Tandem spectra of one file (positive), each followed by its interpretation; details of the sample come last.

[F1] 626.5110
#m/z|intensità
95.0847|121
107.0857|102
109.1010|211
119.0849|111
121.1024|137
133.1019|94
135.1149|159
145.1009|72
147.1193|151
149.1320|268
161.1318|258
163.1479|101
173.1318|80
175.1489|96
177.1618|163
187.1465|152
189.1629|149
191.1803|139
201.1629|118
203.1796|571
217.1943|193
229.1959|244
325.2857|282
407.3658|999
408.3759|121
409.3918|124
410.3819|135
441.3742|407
Likely formula C40H64O4 ([M+NH4]+, ion C40H68NO4+). Estimated probability 0.89. It comes off at 18.8 min.
Peak formulas, by exact mass: 441.3742 = C30H49O2+; 410.3819 = C29H48N+; 407.3658 = C30H47+; 325.2857 = C24H37+; 229.1959 = C17H25+; 217.1943 = C16H25+; 203.1796 = C15H23+; 201.1629 = C15H21+; 191.1803 = C14H23+; 189.1629 = C14H21+; 187.1465 = C14H19+; 177.1618 = C13H21+; 175.1489 = C13H19+; 173.1318 = C13H17+; 163.1479 = C12H19+; 145.1009 = C11H13+; 135.1149 = C10H15+; 119.0849 = C9H11+; 109.1010 = C8H13+; 107.0857 = C8H11+; 95.0847 = C7H11+

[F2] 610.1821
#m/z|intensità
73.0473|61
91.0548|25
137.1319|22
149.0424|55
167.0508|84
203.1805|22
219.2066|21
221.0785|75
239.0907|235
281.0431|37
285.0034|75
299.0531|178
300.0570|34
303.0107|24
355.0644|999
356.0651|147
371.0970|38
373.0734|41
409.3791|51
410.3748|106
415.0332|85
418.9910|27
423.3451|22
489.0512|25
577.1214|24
Likely siloxane background ion. A better scan would help confirm this. Estimated probability 0.93. It comes off at 19.1 min.

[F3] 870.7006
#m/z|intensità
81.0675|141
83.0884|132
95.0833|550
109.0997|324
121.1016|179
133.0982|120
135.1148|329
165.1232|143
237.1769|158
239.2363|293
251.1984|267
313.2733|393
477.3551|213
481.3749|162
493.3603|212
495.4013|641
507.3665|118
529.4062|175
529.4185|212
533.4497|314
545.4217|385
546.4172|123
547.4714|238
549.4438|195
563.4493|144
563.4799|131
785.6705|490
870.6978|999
Likely formula C50H95NO10 ([M+H]+, ion C50H96NO10+). A better scan would help confirm this. Estimated probability 0.72. It comes off at 19.2 min.
Peak formulas, by exact mass: 870.6978 = C50H96NO10+ (precursor); 563.4493 = C31H63O8+; 549.4438 = C34H61O5+; 547.4714 = C35H63O4+; 533.4497 = C34H61O4+; 529.4062 = C30H57O7+; 495.4013 = C30H55O5+; 481.3749 = C25H53O8+; 313.2733 = C19H37O3+; 251.1984 = C16H27O2+; 239.2363 = C16H31O+; 135.1148 = C10H15+; 109.0997 = C8H13+

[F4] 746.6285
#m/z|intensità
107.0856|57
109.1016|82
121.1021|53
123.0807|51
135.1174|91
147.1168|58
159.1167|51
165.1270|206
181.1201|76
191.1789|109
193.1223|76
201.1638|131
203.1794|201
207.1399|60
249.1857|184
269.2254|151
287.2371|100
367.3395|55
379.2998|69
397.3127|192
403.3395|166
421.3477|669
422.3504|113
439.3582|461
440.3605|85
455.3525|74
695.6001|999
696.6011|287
Likely formula C46H80O6 ([M+NH4]+, ion C46H84NO6+). Estimated probability 0.87. It comes off at 18.8 min.
Peak formulas, by exact mass: 421.3477 = C23H49O6+; 397.3127 = C27H41O2+; 379.2998 = C27H39O+; 367.3395 = C27H43+; 287.2371 = C20H31O+; 269.2254 = C20H29+; 249.1857 = C16H25O2+; 207.1399 = C13H19O2+; 203.1794 = C15H23+; 201.1638 = C15H21+; 193.1223 = C12H17O2+; 191.1789 = C14H23+; 181.1201 = C11H17O2+; 165.1270 = C11H17O+; 159.1167 = C12H15+; 147.1168 = C11H15+; 135.1174 = C10H15+; 123.0807 = C8H11O+; 109.1016 = C8H13+; 107.0856 = C8H11+

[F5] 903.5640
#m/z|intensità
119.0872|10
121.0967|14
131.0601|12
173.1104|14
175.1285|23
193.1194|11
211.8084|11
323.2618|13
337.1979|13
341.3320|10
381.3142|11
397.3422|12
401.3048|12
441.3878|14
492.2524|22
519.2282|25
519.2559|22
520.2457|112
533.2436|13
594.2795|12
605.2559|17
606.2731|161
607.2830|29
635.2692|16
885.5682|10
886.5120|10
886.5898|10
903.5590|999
Tentative composition C55H75N4O7+. The call may need more than this one scan. Estimated probability 0.57. It comes off at 19.9 min.
Peak formulas, by exact mass: 903.5590 = C55H75N4O7+ (precursor); 635.2692 = C38H39N2O7+; 605.2559 = C38H37O7+; 594.2795 = C37H40NO6+; 323.2618 = C14H35N4O4+; 193.1194 = C7H17N2O4+; 131.0601 = C8H7N2+

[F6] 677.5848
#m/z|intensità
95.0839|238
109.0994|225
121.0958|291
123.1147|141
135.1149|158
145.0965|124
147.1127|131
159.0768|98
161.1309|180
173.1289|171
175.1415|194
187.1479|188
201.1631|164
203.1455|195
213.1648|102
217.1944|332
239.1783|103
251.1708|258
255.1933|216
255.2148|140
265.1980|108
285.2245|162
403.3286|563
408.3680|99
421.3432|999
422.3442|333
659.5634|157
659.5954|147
Tentative composition C46H77O3+. A better scan would help confirm this. Estimated probability 0.87. It comes off at 19.8 min.
Peak formulas, by exact mass: 421.3432 = C30H45O+; 255.1933 = C15H27O3+; 239.1783 = C18H23+; 217.1944 = C16H25+; 213.1648 = C16H21+; 201.1631 = C15H21+; 187.1479 = C14H19+; 135.1149 = C10H15+; 123.1147 = C9H15+; 109.0994 = C8H13+; 95.0839 = C7H11+

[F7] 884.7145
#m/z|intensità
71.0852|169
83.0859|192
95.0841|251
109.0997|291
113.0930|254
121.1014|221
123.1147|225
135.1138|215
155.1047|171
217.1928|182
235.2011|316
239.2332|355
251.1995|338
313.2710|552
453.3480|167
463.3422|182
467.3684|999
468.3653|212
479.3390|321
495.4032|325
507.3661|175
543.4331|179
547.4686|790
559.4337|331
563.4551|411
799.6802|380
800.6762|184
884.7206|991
By mass alone: 83.0859 C6H11+, 71.0852 C5H11+. No confident formula. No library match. It comes off at 19.8 min.

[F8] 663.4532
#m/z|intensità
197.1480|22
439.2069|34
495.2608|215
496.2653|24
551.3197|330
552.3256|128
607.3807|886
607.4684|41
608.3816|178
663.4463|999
Ion formula C42H64O4P+; adduct and structure open. A better scan would help confirm this. Some main peaks are unassigned, so the spectrum may be mixed. It comes off at 19.4 min.

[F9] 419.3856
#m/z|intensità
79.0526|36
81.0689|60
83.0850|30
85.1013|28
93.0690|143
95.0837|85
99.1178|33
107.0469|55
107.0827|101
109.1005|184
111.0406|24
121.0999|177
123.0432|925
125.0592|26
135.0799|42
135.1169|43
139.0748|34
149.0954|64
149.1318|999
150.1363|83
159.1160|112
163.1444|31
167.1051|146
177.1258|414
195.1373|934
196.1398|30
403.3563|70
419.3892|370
Tentative composition C28H51O2+. A better scan would help confirm this. Estimated probability 0.67. It comes off at 19.5 min.
Ranked candidates for C28H50O2 [M+H]+: [(Z)-octadec-9-enyl] 3-cyclohexyl-2-methylprop-2-enoate, CCCCCCCCC=CCCCCCCCCOC(=O)C(C)=CC1CCCCC1 0.10; CCCCCCCCC=CCCCCCCCCOC(=O)C1C(C=C(C)C)C1(C)C (in silico) 0.06; other 0.84
Peak formulas, by exact mass: 419.3892 = C28H51O2+ (precursor); 403.3563 = C27H47O2+ loss of CH4; 195.1373 = C12H19O2+; 177.1258 = C12H17O+; 167.1051 = C10H15O2+; 159.1160 = C12H15+; 149.0954 = C10H13O+; 135.1169 = C10H15+; 135.0799 = C9H11O+; 123.0432 = C7H7O2+; 109.1005 = C8H13+; 95.0837 = C7H11+; 93.0690 = C7H9+; 81.0689 = C6H9+

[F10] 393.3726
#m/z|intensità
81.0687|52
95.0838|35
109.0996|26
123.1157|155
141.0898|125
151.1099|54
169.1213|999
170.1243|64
Likely formula C26H48O2 ([M+H]+, ion C26H49O2+). Estimated probability 0.78. It comes off at 19.2 min.
Peak formulas, by exact mass: 169.1213 = C10H17O2+; 151.1099 = C10H15O+; 141.0898 = C8H13O2+; 123.1157 = C9H15+; 81.0687 = C6H9+

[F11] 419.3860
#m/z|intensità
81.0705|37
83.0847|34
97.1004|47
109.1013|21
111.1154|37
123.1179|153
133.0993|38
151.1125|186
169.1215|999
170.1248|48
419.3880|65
Tentative composition C28H51O2+. Estimated probability 0.71. It comes off at 19.2 min.
Ranked candidates for C28H50O2 [M+H]+: [(Z)-octadec-9-enyl] 3-cyclohexyl-2-methylprop-2-enoate, CCCCCCCCC=CCCCCCCCCOC(=O)C(C)=CC1CCCCC1 0.16; CCCCCCCCC=CCCCCCCCCOC(=O)C1C(C=C(C)C)C1(C)C (in silico) 0.09; other 0.75
Peak formulas, by exact mass: 419.3880 = C28H51O2+ (precursor); 169.1215 = C10H17O2+; 151.1125 = C10H15O+; 123.1179 = C9H15+; 97.1004 = C7H13+

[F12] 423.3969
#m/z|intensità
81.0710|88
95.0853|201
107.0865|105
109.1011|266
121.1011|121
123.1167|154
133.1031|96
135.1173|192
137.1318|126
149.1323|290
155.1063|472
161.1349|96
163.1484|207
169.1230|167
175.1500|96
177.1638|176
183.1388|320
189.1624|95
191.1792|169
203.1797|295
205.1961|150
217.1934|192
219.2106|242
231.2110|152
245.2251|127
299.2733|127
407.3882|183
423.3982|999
Tentative composition C31H51+. Estimated probability 0.81. It comes off at 19.9 min.
Peak formulas, by exact mass: 423.3982 = C31H51+ (precursor); 299.2733 = C22H35+; 245.2251 = C18H29+; 231.2110 = C17H27+; 219.2106 = C16H27+; 217.1934 = C16H25+; 205.1961 = C15H25+; 203.1797 = C15H23+; 191.1792 = C14H23+; 189.1624 = C14H21+; 177.1638 = C13H21+; 163.1484 = C12H19+; 137.1318 = C10H17+; 135.1173 = C10H15+; 123.1167 = C9H15+; 109.1011 = C8H13+; 107.0865 = C8H11+; 95.0853 = C7H11+; 81.0710 = C6H9+

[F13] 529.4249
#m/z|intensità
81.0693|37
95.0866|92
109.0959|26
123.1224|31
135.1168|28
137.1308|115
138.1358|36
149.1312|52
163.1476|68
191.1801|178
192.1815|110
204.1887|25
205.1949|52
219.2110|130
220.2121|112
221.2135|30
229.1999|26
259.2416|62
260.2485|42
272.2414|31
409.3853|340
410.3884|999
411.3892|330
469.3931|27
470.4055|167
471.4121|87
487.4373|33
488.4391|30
Tentative composition C31H61O4S+. Estimated probability 0.53. It comes off at 18.8 min.
Peak formulas, by exact mass: 259.2416 = C19H31+; 219.2110 = C16H27+; 205.1949 = C15H25+; 191.1801 = C14H23+; 163.1476 = C12H19+; 137.1308 = C10H17+; 95.0866 = C7H11+

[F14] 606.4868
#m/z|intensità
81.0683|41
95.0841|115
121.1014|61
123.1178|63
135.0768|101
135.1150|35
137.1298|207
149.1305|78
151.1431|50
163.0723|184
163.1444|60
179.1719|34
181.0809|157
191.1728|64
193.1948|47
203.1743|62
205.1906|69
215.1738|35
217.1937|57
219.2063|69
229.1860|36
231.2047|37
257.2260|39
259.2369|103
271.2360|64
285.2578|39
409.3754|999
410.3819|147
Tentative composition C38H65NNaO3+. Another ion of the same compound would help confirm this. Estimated probability 0.77. It comes off at 19.4 min.
Peak formulas, by exact mass: 410.3819 = C29H48N+; 193.1948 = C14H25+; 163.0723 = C8H12NaO2+; 135.0768 = C7H12NaO+; 123.1178 = C9H15+

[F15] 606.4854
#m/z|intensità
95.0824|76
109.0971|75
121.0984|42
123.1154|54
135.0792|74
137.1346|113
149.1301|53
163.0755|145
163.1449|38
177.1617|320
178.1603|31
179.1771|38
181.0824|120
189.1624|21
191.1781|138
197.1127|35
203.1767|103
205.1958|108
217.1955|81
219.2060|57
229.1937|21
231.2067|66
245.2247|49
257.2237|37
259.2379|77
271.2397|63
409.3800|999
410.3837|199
Likely formula C40H60O3 ([M+NH4]+, ion C40H64NO3+). Class: Prenol lipids. Estimated probability 0.89. It comes off at 20.0 min.
Peak formulas, by exact mass: 409.3800 = C30H49+; 271.2397 = C20H31+; 245.2247 = C18H29+; 217.1955 = C16H25+; 205.1958 = C15H25+; 203.1767 = C15H23+; 191.1781 = C14H23+; 177.1617 = C13H21+; 163.0755 = C10H11O2+; 135.0792 = C9H11O+; 123.1154 = C9H15+

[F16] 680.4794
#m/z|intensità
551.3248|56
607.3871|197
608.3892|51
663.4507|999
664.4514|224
[M+NH4]+ of C42H63O4P; best candidate, uncertain: Tris(2,4-di-tert-butylphenyl)phosphate, CC(C)(C)c1ccc(OP(=O)(Oc2ccc(C(C)(C)C)cc2C(C)(C)C)Oc2ccc(C(C)(C)C)cc2C(C)(C)C)c(C(C)(C)C)c1. A better scan would help confirm this. Estimated probability 0.70. It comes off at 19.4 min.
Ranked candidates for C42H63O4P [M+NH4]+: Tris(2,4-di-tert-butylphenyl)phosphate, CC(C)(C)c1ccc(OP(=O)(Oc2ccc(C(C)(C)C)cc2C(C)(C)C)Oc2ccc(C(C)(C)C)cc2C(C)(C)C)c(C(C)(C)C)c1 0.70; other 0.30
Peak formulas, by exact mass: 663.4507 = C42H64O4P+ loss of NH3; 607.3871 = C38H56O4P+ loss of C4H11N; 551.3248 = C34H48O4P+

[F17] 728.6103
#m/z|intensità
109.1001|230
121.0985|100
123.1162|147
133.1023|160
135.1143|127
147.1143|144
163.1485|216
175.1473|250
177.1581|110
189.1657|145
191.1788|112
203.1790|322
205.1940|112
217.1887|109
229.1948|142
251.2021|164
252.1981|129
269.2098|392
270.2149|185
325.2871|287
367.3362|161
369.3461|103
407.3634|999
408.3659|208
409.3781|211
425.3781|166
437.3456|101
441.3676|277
Tentative composition C46H82NO5+. A better scan would help confirm this. Estimated probability 0.78. It comes off at 18.9 min.
Peak formulas, by exact mass: 441.3676 = C30H49O2+; 425.3781 = C30H49O+; 409.3781 = C30H49+; 407.3634 = C30H47+; 367.3362 = C27H43+; 325.2871 = C24H37+; 269.2098 = C16H29O3+; 252.1981 = C15H26NO2+; 251.2021 = C16H27O2+; 229.1948 = C17H25+; 205.1940 = C15H25+; 203.1790 = C15H23+; 191.1788 = C14H23+; 175.1473 = C13H19+; 163.1485 = C12H19+; 123.1162 = C9H15+; 109.1001 = C8H13+

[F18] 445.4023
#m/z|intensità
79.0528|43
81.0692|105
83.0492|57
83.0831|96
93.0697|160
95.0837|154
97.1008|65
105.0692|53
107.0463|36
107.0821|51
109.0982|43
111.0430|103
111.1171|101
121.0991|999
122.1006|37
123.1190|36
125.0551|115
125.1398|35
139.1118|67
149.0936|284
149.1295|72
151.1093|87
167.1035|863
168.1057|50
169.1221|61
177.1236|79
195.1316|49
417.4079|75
By mass alone: 111.1171 C8H15+, 97.1008 C7H13+. Ranked ion formulas (unconfirmed): C25H53N2O4+ (score 0.12, explains 96%). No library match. It comes off at 19.6 min.

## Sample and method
Source: Euphorbia milii
MS platform: Maxis II q-TOF
Preparation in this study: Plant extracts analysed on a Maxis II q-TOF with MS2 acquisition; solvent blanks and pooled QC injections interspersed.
Project: Various plant parts
MassIVE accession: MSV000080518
